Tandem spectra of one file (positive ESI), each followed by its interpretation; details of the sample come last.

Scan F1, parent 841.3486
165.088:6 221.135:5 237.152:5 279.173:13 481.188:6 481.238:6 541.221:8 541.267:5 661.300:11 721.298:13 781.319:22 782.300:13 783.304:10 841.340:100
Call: Not annotated. RT 306 s.

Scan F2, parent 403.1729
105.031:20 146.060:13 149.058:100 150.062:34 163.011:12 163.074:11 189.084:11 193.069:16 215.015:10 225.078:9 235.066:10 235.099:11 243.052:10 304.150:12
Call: Tentative composition C22H27O7+. A better scan would help confirm this. Much of the strong signal is not assigned to this ion. RT 327 s.

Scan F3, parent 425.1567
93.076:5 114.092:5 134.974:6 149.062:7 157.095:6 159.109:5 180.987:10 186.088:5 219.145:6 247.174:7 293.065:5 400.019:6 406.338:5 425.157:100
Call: Tentative composition C22H26NaO7+. Another ion of the same compound would help confirm this. RT 327 s.

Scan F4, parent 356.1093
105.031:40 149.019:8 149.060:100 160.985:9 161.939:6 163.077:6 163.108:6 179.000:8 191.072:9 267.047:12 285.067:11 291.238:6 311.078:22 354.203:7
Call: Candidate ion formulas, none certain: C15H19FN3O4S+ 0.46. RT 328 s.

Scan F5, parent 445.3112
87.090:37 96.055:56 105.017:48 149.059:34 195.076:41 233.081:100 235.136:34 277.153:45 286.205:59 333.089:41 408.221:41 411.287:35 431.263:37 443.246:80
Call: Small ions: 105.017 C3H5O4+. RT 347 s.

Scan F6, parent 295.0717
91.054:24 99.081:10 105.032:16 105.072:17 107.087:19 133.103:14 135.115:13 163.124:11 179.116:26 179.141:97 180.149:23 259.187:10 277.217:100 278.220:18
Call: Small ions: 107.087 C8H11+. RT 364 s.

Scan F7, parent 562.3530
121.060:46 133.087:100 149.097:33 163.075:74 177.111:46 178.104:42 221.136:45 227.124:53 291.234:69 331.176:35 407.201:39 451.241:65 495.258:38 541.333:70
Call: No confident match or formula. RT 379 s.

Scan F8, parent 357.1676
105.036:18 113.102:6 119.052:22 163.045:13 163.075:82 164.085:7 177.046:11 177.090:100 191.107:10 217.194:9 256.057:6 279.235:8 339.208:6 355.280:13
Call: Tentative composition C21H25O5+. RT 386 s.
Fragment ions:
191.107 = C12H15O2+
177.090 = C11H13O2+
163.075 = C10H11O2+
Ranked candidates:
Hexahydrocurcumin, COc1cc(CCC(=O)CC(O)CCc2ccc(O)c(OC)c2)ccc1O as [M+H-H2O]+, p=24%
3-(3-benzoyloxypropoxy)propyl 4-methylbenzoate, Cc1ccc(C(=O)OCCCOCCCOC(=O)c2ccccc2)cc1 as [M+H]+, p=7%
something else, p=69%

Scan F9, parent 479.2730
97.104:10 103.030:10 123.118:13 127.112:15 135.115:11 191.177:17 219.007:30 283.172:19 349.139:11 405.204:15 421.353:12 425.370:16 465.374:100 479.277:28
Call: Small ions: 123.118 C9H15+. RT 404 s.

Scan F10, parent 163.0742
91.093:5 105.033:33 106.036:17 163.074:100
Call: The ion is C10H11O2+. A better scan would help confirm this. RT 418 s.
Fragment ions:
163.074 = precursor
105.033 = C7H5O+
Ranked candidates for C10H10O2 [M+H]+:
Benzoylacetone, CC(=O)CC(=O)c1ccccc1, p=37%
Allyl benzoate, C=CCOC(=O)c1ccccc1, p=16%
something else, p=47%

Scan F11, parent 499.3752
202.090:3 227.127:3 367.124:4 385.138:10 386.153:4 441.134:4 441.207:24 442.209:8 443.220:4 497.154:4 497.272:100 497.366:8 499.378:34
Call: Tentative composition C32H51O4+. A better scan would help confirm this. Much of the strong signal is not assigned to this ion. RT 444 s.

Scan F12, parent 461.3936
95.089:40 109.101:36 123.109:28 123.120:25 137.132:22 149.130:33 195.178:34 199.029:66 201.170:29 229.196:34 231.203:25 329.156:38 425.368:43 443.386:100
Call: Tentative composition C30H53O3+. A better scan would help confirm this. Much of the strong signal is not assigned to this ion. RT 446 s.

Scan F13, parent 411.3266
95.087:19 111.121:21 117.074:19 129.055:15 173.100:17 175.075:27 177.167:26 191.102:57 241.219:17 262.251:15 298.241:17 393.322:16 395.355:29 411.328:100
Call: Tentative composition C28H43O2+. Much of the strong signal is not assigned to this ion. RT 464 s.

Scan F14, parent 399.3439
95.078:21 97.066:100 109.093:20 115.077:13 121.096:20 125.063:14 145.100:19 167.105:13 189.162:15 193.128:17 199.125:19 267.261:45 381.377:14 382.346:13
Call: Tentative composition C24H47O4+. A better scan would help confirm this. RT 466 s.

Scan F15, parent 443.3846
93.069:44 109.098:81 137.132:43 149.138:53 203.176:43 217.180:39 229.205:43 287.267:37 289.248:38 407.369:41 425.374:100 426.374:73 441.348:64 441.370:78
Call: Neutral losses: H2O to 425.374. Small ions: 149.138 C5H17N4O+. RT 470 s.

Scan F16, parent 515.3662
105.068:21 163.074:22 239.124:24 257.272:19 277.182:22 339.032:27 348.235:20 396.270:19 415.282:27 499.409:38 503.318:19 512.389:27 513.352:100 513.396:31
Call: Tentative composition C32H51O5+. A better scan would help confirm this. RT 473 s.

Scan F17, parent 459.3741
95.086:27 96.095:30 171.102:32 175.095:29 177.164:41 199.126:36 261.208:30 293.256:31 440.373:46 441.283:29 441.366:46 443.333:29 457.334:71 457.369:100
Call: Neutral losses: H2O to 441.366. Small ions: 95.086 C7H11+. RT 475 s.

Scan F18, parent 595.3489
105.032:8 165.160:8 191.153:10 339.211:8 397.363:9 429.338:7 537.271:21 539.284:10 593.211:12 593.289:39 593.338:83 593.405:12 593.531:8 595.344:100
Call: Tentative composition C30H52NaO10+. Another ion of the same compound would help confirm this. RT 481 s.

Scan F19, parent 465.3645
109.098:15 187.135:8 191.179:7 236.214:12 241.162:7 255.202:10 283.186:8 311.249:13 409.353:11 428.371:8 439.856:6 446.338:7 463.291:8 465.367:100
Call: Tentative composition C30H50NaO2+. Another ion of the same compound would help confirm this. RT 504 s.

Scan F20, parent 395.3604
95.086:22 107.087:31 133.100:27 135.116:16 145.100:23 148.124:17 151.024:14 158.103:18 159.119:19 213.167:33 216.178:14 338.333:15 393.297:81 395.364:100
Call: Small ions: 107.087 C8H11+, 95.086 C7H11+. RT 504 s.

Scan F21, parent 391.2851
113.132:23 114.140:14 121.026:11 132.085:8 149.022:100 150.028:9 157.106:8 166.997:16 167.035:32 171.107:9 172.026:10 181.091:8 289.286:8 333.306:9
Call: Likely formula C24H38O4 ([M+H]+, ion C24H39O4+). RT 505 s.
Fragment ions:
289.286 = C21H37+
167.035 = C8H7O4+
149.022 = C8H5O3+
113.132 = C8H17+

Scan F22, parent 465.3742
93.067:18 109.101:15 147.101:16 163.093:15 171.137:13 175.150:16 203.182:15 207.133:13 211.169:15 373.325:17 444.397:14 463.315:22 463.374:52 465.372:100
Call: Tentative composition C30H50NaO2+. Another ion of the same compound would help confirm this. RT 519 s.

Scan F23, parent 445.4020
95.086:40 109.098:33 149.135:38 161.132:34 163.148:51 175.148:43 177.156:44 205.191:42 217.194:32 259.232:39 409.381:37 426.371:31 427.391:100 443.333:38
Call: The ion is C30H53O2+. Much of the strong signal is not assigned to this ion. RT 522 s.

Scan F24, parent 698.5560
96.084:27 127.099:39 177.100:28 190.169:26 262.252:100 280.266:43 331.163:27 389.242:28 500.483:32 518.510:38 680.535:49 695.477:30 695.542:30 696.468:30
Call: Tentative composition C40H76NO8+. RT 524 s.
Fragment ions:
500.483 = C34H62NO+
280.266 = C18H34NO+
262.252 = C18H32N+

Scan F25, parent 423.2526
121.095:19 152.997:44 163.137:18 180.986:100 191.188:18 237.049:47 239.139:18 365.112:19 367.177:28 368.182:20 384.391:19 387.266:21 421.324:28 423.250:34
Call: Tentative composition C20H40O7P+. A better scan would help confirm this. Much of the strong signal is not assigned to this ion. RT 539 s.

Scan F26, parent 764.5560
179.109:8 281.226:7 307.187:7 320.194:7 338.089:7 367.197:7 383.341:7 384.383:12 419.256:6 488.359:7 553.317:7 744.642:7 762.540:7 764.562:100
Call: A weak lead: HexCer 36:2;O3, C42H79NO9, [M+Na]+. Another ion of the same compound would help confirm this. RT 539 s.
Fragment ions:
764.562 = precursor
384.383 = C24H50NO2+
367.197 = C16H31O9+
307.187 = C16H28NaO4+

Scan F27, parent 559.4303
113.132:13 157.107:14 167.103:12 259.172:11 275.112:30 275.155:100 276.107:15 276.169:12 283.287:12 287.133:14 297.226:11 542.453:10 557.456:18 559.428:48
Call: Tentative composition C35H59O5+. A better scan would help confirm this. Much of the strong signal is not assigned to this ion. RT 552 s.

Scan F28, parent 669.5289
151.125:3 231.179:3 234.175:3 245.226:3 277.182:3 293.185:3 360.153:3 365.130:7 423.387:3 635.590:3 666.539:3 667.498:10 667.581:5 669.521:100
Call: Small ions: 151.125 C9H15N2+. RT 574 s.

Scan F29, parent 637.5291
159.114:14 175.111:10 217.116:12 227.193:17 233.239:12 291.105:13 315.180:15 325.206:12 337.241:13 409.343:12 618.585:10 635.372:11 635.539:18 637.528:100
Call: Tentative composition C39H71O6+. The selected precursor is its M+2 isotope peak. RT 588 s.

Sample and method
Sample origin: Homo sapiens
Acquired on: maXis
Study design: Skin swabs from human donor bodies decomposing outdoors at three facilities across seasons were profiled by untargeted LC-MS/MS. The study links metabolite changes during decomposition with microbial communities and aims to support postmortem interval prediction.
Run details: extract: 80% methanol; material: skin swab; treatment: decomposition of donor body outdoors; method: reverse phase C18, positive ESI, maXis II; clinical group: deceased
Dataset: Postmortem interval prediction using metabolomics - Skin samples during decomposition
